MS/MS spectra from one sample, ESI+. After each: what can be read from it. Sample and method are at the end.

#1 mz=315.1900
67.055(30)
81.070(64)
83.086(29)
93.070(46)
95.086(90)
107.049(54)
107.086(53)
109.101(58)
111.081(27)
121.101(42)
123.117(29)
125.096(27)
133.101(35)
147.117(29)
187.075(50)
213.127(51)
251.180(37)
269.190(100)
Low-mass fragments fit 147.117 C11H15+, 123.117 C9H15+, 109.101 C8H13+, 107.086 C8H11+, 95.086 C7H11+, 93.070 C7H9+, 83.086 C6H11+, 81.070 C6H9+, 67.055 C5H7+. tR 246 s.

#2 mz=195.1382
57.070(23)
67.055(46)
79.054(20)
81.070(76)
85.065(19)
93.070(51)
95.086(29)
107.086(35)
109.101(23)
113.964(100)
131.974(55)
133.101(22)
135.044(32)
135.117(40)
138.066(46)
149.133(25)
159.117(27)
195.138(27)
Composition C12H19O2+; not identified further. tR 247 s.
Fragment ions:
  57.070: C4H9+
  67.055: C5H7+
  79.054: C6H7+
  81.070: C6H9+
  85.065: C5H9O+
  93.070: C7H9+
  95.086: C7H11+
  107.086: C8H11+ (loss of C4H8O2)
  109.101: C8H13+ (loss of C4H6O2)
  135.117: C10H15+ (loss of C2H4O2)
  149.133: C11H17+ (loss of CH2O2)
  159.117: C12H15+ (loss of 2 H2O)
  195.138: precursor

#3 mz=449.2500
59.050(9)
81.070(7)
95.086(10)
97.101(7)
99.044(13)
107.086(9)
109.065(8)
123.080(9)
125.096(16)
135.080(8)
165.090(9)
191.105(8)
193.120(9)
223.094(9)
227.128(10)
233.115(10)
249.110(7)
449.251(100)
C23H38NaO7+; most likely C23H38O7 as [M+Na]+. No structure assigned. This scan alone may not settle the call. tR 248 s.
Fragment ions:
  59.050: C3H7O+
  81.070: C6H9+
  95.086: C7H11+
  97.101: C7H13+
  99.044: C5H7O2+
  107.086: C8H11+
  109.065: C7H9O+
  165.090: C10H13O2+
  191.105: C10H16NaO2+
  193.120: C10H18NaO2+
  223.094: C10H16NaO4+
  227.128: C12H19O4+
  233.115: C12H18NaO3+
  249.110: C12H18NaO4+
  449.251: precursor

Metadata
Sample origin: Homo sapiens
Instrument: Q Exactive
Preparation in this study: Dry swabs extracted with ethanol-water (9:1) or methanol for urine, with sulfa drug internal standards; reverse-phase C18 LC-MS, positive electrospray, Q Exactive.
Clinical group: healthy
Extract: ethanol-water (9:1)
Method: C18 positive ESI, Q Exactive
Material: arm skin
Study: Amerindians UrbanizationGradient
Accession: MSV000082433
